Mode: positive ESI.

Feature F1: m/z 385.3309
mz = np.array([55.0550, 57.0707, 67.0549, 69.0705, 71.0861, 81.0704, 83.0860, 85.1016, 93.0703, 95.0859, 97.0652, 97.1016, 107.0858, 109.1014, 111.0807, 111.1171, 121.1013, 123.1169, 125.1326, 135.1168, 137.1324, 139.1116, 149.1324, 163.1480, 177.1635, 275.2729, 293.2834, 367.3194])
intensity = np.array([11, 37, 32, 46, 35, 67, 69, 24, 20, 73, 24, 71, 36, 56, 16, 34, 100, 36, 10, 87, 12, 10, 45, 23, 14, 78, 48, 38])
assignment = ["C4H7+", "C4H9+", "C5H7+", "C5H9+", "C5H11+", "C6H9+", "C6H11+", "C6H13+", "C7H9+", "C7H11+", "C6H9O+", "C7H13+", "C8H11+", "C8H13+", "C7H11O+", "C8H15+", "", "C9H15+", "C9H17+", "C10H15+", "C10H17+", "C9H15O+", "C11H17+", "C12H19+", "C13H21+", "", "", ""]
ID: Likely the lipid MG 20:1 (C23H44O4, [M+H]+). Retention 18.1 min.

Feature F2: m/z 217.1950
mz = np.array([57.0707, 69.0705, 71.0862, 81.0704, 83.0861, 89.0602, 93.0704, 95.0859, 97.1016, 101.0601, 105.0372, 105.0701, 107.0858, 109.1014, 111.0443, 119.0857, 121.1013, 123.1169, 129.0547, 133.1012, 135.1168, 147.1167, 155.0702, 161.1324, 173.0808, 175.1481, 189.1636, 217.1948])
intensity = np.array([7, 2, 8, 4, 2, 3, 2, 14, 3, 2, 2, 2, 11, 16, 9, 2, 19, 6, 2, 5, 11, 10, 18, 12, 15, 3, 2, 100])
assignment = ["C4H9+", "C5H9+", "C5H11+", "C6H9+", "C6H11+", "", "C7H9+", "C7H11+", "C7H13+", "", "", "C8H9+", "C8H11+", "C8H13+", "", "C9H11+", "", "C9H15+", "", "C10H13+", "C10H15+", "C11H15+", "", "C12H17+", "", "C13H19+", "C14H21+", "C16H25+ precursor"]
ID: Ion formula probably C16H25+. Retention 18.3 min.

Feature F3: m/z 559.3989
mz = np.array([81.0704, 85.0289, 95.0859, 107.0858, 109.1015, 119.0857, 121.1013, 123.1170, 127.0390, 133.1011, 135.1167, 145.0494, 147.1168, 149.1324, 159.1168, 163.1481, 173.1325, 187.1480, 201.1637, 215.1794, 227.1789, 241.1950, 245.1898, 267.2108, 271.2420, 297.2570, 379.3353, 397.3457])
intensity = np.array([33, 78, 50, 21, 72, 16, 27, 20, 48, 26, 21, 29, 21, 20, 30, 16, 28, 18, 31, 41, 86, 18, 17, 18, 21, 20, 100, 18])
assignment = ["C6H9+", "C4H5O2+", "C7H11+", "C8H11+", "C8H13+", "C9H11+", "", "C9H15+", "C6H7O3+", "C10H13+", "C10H15+", "C6H9O4+", "C11H15+", "C11H17+", "C12H15+", "C12H19+", "C13H17+", "C14H19+", "C15H21+", "C16H23+", "", "C18H25+", "C17H25O+", "C20H27+", "C20H31+", "", "", ""]
ID: The ion is C34H55O6+. Retention 18.0 min.

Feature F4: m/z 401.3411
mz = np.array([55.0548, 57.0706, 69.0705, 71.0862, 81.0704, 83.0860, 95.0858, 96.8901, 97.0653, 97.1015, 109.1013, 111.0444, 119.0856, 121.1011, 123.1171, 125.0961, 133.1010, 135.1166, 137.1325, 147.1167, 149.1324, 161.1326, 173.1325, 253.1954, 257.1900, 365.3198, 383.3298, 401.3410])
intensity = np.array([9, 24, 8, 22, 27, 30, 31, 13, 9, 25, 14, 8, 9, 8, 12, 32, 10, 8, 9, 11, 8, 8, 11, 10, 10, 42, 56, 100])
assignment = ["C4H7+", "C4H9+", "C5H9+", "C5H11+", "C6H9+", "C6H11+", "C7H11+", "", "C6H9O+", "C7H13+", "C8H13+", "C6H7O2+", "C9H11+", "", "C9H15+", "C8H13O+", "C10H13+", "C10H15+", "C10H17+", "C11H15+", "C11H17+", "C12H17+", "C13H17+", "", "C18H25O+", "", "", "C27H45O2+ precursor"]
ID: C27H45O2+; most likely C27H44O2 as [M+H]+. No structure assigned. Class: Steroids and steroid derivatives. Retention 17.9 min.
Chance of each structure for C27H44O2 [M+H]+: CC(C)CCCC(C)C1CCC2C3C(=O)CC4CC(=O)CCC4(C)C3CCC12C (0.22); 5alpha-Cholestane-3,6-dione, CC(C)CCCC(C)C1CCC2C3CC(=O)C4CC(=O)CCC4(C)C3CCC12C (0.12); CC(C)CCCC(C)C1CCC2C3CCC4CC(=O)C(=O)CC4(C)C3CCC12C (0.05); CCC(CCC(C)C1CCC2C1CCC1C3CCC(O)CC3=CC(=O)C12)C(C)C (0.04); none of these (0.57)

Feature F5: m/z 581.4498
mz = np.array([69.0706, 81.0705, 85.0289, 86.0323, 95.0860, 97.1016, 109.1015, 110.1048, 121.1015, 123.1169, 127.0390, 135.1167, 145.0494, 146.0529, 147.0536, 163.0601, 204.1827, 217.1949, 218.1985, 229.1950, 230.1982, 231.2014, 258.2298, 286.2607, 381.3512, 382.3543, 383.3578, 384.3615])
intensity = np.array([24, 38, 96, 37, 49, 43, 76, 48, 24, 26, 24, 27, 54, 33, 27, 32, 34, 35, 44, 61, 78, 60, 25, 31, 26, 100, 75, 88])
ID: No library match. No confident formula. Fragments with one fitting formula: 135.1167 C10H15+, 127.0390 C6H7O3+, 123.1169 C9H15+, 109.1015 C8H13+, 97.1016 C7H13+, 95.0860 C7H11+, 85.0289 C4H5O2+, 81.0705 C6H9+. Retention 18.3 min.

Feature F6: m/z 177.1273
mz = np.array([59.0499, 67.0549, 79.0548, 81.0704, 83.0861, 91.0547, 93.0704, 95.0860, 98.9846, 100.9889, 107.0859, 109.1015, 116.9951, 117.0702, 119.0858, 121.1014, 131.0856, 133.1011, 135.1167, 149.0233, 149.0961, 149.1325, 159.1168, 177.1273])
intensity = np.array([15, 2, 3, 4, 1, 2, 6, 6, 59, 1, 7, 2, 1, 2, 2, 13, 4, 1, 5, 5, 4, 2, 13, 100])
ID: The ion is C12H17O+. Retention 18.3 min.

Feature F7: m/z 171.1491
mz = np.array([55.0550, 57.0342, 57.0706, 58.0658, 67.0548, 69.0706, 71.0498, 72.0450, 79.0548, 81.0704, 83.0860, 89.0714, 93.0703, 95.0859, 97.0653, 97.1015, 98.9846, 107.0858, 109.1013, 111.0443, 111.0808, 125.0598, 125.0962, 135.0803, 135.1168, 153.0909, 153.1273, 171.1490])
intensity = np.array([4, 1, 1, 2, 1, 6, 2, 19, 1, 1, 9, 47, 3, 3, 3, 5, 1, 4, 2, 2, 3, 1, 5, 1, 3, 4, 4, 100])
assignment = ["C4H7+", "", "", "C3H8N+", "", "C5H9+", "", "C3H6NO+", "", "", "C6H11+", "C3H9N2O+", "C7H9+", "C7H11+", "C6H9O+", "C7H13+", "", "C8H11+", "", "", "C7H11O+", "", "C8H13O+", "", "", "", "", "C9H19N2O+ precursor"]
ID: [M+H]+ of C9H18N2O; a weak lead is 3-Cyclohexyl-1,1-dimethylurea, CN(C)C(=O)NC1CCCCC1 or something close to it. Retention 18.1 min.
Chance of each structure for C9H18N2O [M+H]+: 3-Cyclohexyl-1,1-dimethylurea, CN(C)C(=O)NC1CCCCC1 (0.30); none of these (0.70)

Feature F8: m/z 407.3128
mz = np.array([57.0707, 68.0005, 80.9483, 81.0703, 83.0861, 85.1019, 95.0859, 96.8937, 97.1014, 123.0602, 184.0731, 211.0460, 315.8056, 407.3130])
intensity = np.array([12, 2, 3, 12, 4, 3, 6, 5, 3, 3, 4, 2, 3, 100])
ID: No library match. No confident formula. Fragments with one fitting formula: 97.1014 C7H13+, 95.0859 C7H11+, 85.1019 C6H13+, 83.0861 C6H11+, 81.0703 C6H9+. Retention 17.7 min.

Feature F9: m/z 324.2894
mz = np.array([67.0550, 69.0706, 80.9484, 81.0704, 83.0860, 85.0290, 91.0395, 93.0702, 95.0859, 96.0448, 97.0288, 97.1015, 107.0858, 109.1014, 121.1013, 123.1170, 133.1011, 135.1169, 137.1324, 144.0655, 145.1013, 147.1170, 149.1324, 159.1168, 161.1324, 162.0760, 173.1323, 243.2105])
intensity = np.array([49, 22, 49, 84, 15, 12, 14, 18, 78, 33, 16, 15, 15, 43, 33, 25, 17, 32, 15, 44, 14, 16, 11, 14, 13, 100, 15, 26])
assignment = ["C5H7+", "C5H9+", "", "C6H9+", "C6H11+", "C4H5O2+", "", "C7H9+", "C7H11+", "", "C5H5O2+", "C7H13+", "C8H11+", "C8H13+", "", "C9H15+", "C10H13+", "C10H15+", "C10H17+", "", "C11H13+", "C11H15+", "C11H17+", "C12H15+", "C12H17+", "", "C13H17+", "C18H27+"]
ID: The ion is C20H38NO2+. Class: Fatty Acyls. Retention 18.1 min.

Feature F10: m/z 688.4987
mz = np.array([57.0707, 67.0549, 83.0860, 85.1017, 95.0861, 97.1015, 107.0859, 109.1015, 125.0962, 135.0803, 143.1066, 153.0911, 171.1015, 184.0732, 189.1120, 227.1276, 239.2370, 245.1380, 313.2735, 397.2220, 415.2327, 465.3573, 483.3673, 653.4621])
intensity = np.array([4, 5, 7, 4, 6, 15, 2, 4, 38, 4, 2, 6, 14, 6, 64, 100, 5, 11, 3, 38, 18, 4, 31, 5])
assignment = ["", "C5H7+", "C6H11+", "C6H13+", "C7H11+", "C7H13+", "", "C8H13+", "C8H13O+", "C9H11O+", "", "C9H13O2+", "C9H15O3+", "", "C9H17O4+", "C12H19O4+", "C16H31O+", "C12H21O5+", "", "", "C21H35O8+", "C28H49O5+", "", "C37H65O9+"]
ID: Ion formula probably C37H70NO10+. Retention 18.1 min.

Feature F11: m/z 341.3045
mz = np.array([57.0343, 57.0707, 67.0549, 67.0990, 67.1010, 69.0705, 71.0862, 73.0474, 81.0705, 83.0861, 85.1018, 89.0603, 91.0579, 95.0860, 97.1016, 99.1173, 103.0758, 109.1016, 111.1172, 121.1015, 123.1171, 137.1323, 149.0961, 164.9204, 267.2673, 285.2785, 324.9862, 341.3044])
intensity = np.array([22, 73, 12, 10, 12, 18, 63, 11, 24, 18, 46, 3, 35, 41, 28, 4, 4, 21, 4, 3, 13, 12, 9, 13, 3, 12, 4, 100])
assignment = ["C3H5O+", "C4H9+", "C5H7+", "", "", "C5H9+", "C5H11+", "", "C6H9+", "C6H11+", "C6H13+", "", "", "C7H11+", "C7H13+", "C7H15+", "C5H11O2+", "C8H13+", "C8H15+", "", "C9H15+", "C10H17+", "C10H13O+", "", "", "", "", "C21H41O3+ precursor"]
ID: Likely the lipid MG 18:0 (C21H42O4, [M+H-H2O]+). Retention 18.0 min.

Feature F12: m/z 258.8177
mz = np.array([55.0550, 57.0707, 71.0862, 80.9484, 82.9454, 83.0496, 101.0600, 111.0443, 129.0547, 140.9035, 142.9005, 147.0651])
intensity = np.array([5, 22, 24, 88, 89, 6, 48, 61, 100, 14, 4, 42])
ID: Likely inorganic or metal-containing ion. A better scan would help confirm this. Retention 17.9 min.

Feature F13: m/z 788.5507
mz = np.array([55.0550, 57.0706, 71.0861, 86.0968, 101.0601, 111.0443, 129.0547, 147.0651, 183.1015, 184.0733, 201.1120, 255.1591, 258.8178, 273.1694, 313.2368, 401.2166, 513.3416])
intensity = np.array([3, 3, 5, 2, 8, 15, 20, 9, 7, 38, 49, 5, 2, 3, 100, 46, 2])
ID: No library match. No confident formula. Fragments with one fitting formula: 129.0547 C6H9O3+, 111.0443 C6H7O2+, 101.0601 C5H9O2+, 71.0861 C5H11+. Retention 18.0 min.

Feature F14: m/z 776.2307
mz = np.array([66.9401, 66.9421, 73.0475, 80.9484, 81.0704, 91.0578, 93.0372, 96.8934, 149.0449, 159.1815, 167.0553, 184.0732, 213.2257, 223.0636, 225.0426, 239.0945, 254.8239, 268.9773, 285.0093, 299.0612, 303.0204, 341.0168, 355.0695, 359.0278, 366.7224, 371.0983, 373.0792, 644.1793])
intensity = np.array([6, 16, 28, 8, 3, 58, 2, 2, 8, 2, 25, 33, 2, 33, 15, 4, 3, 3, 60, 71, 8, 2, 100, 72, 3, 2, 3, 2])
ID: Likely siloxane background ion. Retention 17.8 min.

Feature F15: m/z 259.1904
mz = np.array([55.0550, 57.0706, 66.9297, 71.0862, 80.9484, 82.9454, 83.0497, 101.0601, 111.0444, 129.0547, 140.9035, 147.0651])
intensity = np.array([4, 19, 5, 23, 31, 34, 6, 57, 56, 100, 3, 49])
assignment = ["C4H7+", "C4H9+", "", "C5H11+", "", "", "C5H7O+", "C5H9O2+", "C6H7O2+", "C6H9O3+", "", "C6H11O4+"]
ID: Likely Mono(2-ethylhexyl) adipate, CCCCC(CC)COC(=O)CCCCC(=O)O or a close isomer (C14H26O4, [M+H]+). Class: Fatty Acyls. Retention 17.9 min.
Chance of each structure for C14H26O4 [M+H]+: Mono(2-ethylhexyl) adipate, CCCCC(CC)COC(=O)CCCCC(=O)O (0.40); Diisobutyl adipate, CC(C)COC(=O)CCCCC(=O)OCC(C)C (0.04); none of these (0.56)

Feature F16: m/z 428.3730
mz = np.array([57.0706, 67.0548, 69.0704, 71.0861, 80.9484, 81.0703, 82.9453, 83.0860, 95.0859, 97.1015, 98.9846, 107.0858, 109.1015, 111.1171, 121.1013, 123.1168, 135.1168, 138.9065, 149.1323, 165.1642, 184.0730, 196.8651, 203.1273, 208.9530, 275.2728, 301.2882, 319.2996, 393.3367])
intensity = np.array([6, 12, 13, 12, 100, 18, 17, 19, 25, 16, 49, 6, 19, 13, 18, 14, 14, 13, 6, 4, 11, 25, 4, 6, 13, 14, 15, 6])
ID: The ion is C25H50NO4+. Retention 18.0 min.

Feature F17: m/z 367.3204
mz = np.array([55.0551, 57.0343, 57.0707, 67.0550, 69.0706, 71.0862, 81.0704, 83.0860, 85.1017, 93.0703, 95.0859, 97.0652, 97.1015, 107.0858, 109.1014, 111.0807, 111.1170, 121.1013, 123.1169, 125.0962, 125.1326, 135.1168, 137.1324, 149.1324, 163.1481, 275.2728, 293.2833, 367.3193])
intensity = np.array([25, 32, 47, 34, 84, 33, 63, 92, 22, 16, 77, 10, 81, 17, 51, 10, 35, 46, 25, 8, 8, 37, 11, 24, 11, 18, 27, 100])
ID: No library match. Candidate ion formulas, none certain: C23H43O3+ (score 0.80, explains 74%). Under C23H43O3+: fragment formulas: 163.1481 C12H19+, 149.1324 C11H17+, 137.1324 C10H17+, 135.1168 C10H15+, 125.1326 C9H17+, 125.0962 C8H13O+, 123.1169 C9H15+, 111.1170 C8H15+, 111.0807 C7H11O+, 109.1014 C8H13+, 107.0858 C8H11+, 97.1015 C7H13+, 97.0652 C6H9O+, 95.0859 C7H11+, 93.0703 C7H9+, 85.1017 C6H13+, 83.0860 C6H11+, 81.0704 C6H9+, 71.0862 C5H11+, 69.0706 C5H9+, 67.0550 C5H7+, 57.0707 C4H9+, 57.0343 C3H5O+, 55.0551 C4H7+. Retention 18.1 min.

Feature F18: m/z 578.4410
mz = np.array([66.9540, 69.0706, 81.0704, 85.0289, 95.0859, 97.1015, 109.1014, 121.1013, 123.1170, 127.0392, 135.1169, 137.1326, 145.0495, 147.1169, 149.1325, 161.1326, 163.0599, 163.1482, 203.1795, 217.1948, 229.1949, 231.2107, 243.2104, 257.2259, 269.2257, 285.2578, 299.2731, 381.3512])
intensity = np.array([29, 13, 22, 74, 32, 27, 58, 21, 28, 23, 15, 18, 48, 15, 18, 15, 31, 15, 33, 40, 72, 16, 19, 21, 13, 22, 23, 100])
assignment = ["", "C5H9+", "C6H9+", "C4H5O2+", "C7H11+", "C7H13+", "C8H13+", "", "C9H15+", "C6H7O3+", "C10H15+", "C10H17+", "C6H9O4+", "C11H15+", "C11H17+", "C12H17+", "C6H11O5+", "C12H19+", "C15H23+", "C16H25+", "C17H25+", "C17H27+", "C18H27+", "", "", "C21H33+", "", ""]
ID: C34H60NO6+; most likely C34H56O6 as [M+NH4]+. No structure assigned. Class: Steroids and steroid derivatives. Retention 18.2 min.

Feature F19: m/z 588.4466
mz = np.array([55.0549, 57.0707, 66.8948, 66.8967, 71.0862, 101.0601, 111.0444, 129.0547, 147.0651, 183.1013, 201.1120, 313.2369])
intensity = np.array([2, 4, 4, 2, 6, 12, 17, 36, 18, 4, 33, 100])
assignment = ["", "", "", "", "C5H11+", "C5H9O2+", "C6H7O2+", "C6H9O3+", "C6H11O4+", "", "C10H17O4+", ""]
ID: C32H62NO8+; most likely C32H58O8 as [M+NH4]+. No structure assigned. Retention 17.9 min.

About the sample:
Organism listed for the study: Bathymodiolus antarcticus|1684310
MS platform: Q Exactive
Preparation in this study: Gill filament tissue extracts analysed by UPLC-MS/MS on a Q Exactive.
Material: gill filament
Dataset: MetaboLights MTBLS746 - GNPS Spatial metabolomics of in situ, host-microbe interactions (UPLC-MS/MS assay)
